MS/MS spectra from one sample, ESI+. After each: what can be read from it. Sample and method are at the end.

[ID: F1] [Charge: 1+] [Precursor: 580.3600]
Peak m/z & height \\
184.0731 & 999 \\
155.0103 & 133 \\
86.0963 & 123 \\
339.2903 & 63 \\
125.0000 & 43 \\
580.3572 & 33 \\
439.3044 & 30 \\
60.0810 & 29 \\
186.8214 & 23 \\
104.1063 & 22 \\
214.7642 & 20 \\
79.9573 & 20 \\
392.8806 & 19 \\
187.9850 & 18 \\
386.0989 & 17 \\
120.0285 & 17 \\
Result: Likely formula C28H54NO9P ([M+H]+, ion C28H55NO9P+). Likely class: Glycerophospholipids. Confidence 0.91. RT = 6.5 min.
Peak assignments: 86.0963 C5H12N+; 125.0000 C2H6O4P+; 155.0103 C3H8O5P+; 184.0731 C5H15NO4P+; 339.2903 C21H39O3+; 580.3572 C28H55NO9P+ (precursor)

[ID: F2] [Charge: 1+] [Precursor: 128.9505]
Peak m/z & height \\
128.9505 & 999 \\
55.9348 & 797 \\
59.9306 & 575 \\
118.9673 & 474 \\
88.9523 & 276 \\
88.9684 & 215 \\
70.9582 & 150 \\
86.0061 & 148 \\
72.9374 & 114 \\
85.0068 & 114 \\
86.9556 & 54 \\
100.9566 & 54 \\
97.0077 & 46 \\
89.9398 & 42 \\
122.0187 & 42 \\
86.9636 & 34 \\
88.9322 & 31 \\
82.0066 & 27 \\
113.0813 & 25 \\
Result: Likely inorganic or metal-containing ion. Confidence 0.80. RT = 6.5 min

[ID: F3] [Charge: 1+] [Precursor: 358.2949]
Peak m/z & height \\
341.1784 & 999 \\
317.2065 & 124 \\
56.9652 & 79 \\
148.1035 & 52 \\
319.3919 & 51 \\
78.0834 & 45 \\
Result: Composition C20H40NO4+; not identified further. This scan alone may not settle the call. Some main peaks are unassigned, so the spectrum may be mixed. RT = 6.6 min

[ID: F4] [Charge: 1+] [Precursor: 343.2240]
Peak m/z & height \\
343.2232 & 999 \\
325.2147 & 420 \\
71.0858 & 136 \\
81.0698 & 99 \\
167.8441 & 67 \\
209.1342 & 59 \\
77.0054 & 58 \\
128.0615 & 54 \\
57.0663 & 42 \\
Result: Best ion formula, uncertain: C20H32NaO3+. Confidence 0.86. RT = 6.6 min.
Peak assignments: 71.0858 C5H11+; 81.0698 C6H9+; 128.0615 C10H8+•; 325.2147 C20H30NaO2+; 343.2232 C20H32NaO3+ (precursor)

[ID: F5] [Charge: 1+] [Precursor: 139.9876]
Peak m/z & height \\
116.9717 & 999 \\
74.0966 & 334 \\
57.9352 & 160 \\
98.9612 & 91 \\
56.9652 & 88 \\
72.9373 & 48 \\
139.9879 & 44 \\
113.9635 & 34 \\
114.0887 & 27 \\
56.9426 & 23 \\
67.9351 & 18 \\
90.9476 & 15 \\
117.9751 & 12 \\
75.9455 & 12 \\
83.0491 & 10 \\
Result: Likely inorganic or metal-containing ion. Confidence 0.80. RT = 6.6 min

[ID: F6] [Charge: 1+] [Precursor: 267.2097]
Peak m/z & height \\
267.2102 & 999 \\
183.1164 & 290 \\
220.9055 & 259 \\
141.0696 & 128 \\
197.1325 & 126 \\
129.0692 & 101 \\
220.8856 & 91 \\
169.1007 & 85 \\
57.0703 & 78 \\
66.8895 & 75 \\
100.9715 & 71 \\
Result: Best ion formula, uncertain: C20H27+. Confidence 0.57. RT = 6.6 min.
Peak assignments: 57.0703 C4H9+; 129.0692 C10H9+; 141.0696 C11H9+; 169.1007 C13H13+; 183.1164 C14H15+; 197.1325 C15H17+; 267.2102 C20H27+ (precursor)

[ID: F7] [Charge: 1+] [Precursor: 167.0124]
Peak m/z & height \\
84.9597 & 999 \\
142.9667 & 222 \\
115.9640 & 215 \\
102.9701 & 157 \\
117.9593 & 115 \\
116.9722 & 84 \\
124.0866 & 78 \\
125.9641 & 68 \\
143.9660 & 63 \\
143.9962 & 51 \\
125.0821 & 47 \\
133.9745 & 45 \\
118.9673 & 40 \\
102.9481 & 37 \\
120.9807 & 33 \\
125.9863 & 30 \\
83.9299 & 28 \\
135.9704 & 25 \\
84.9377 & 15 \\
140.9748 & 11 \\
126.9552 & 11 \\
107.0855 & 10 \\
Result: Likely inorganic or metal-containing ion. Confidence 0.80. RT = 6.6 min

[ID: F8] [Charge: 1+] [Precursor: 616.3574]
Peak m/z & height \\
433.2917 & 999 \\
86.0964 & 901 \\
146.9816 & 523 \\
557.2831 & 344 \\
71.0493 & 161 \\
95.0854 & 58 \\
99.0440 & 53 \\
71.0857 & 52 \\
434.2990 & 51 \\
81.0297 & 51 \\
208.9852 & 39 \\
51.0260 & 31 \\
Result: Tentatively the lipid PC 21:1;O (C29H56NO9P, [M+Na]+). Confidence 0.59. RT = 6.6 min.
Peak assignments: 71.0493 C4H7O+; 71.0857 C5H11+; 86.0964 C5H12N+; 95.0854 C7H11+; 99.0440 C5H7O2+; 146.9816 C2H5NaO4P+; 433.2917 C24H42NaO5+; 434.2990 C20H46NNaO5P+; 557.2831 C26H47NaO9P+

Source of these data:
Organism or sample type: Mus musculus
Mass spectrometer: Q Exactive
Preparation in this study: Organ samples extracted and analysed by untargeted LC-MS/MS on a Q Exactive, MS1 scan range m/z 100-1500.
Run details: sex: female
Data set: ABX 3D Mouse Plates 22-28
Repository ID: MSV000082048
